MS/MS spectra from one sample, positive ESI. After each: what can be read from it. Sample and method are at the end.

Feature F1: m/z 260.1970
70.0654 : 13 C4H8N+
72.0811 : 11 C4H10N+
84.0445 : 9 C4H6NO+
84.0809 : 60 C5H10N+
86.0965 : 100 C5H12N+
101.1075 : 8 C5H13N2+
116.0709 : 15 C5H10NO2+
129.1025 : 69 C6H13N2O+
130.0500 : 10 C5H8NO3+
130.0867 : 53 C6H12NO2+
147.1131 : 80 C6H15N2O2+
157.1338 : 9 C8H17N2O+
242.1864 : 7 C12H24N3O2+ (H2O lost)
260.1968 : 26 C12H26N3O3+ (precursor)
Ion C12H26N3O3+, likely [M+H]+ of C12H25N3O3; structure open. (p = 0.97). Elutes at 0.5 min.
Candidates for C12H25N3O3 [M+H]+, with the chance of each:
isoleucyl-lysine, CCC(C)C(N)C(=O)NC(CCCCN)C(=O)O 0.20
leucyllysine, CC(C)CC(N)C(=O)NC(CCCCN)C(=O)O 0.12
something else 0.68

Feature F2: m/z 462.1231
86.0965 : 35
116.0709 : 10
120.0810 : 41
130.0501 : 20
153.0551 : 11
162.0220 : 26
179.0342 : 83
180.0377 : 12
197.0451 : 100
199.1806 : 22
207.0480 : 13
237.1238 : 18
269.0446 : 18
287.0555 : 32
Small ions: 153.0551 C8H9O3+, 130.0501 C5H8NO3+, 120.0810 C8H10N+, 116.0709 C5H10NO2+, 86.0965 C5H12N+. Possible markers: 120.0810 (phenylalanine immonium), 86.0965 (leucine or isoleucine immonium). Elutes at 3.0 min.

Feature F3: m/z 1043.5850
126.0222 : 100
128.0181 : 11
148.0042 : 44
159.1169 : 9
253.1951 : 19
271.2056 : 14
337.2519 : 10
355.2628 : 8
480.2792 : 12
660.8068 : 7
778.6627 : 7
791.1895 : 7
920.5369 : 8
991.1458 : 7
Small ions: 159.1169 C12H15+. Elutes at 3.4 min.

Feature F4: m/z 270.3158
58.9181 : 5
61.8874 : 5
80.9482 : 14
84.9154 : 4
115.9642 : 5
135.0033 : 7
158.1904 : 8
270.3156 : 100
Tentative composition C18H40N+. Elutes at 4.9 min.

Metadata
Source: Mus musculus
Mass spectrometer: Q Exactive
Sample metadata: material: feces; treatment: mono-colonized with Akkermansia muciniphila
Dataset: Mono-Colonized GF Reporter Mice
Keywords: Germ-free, Mouse
Repository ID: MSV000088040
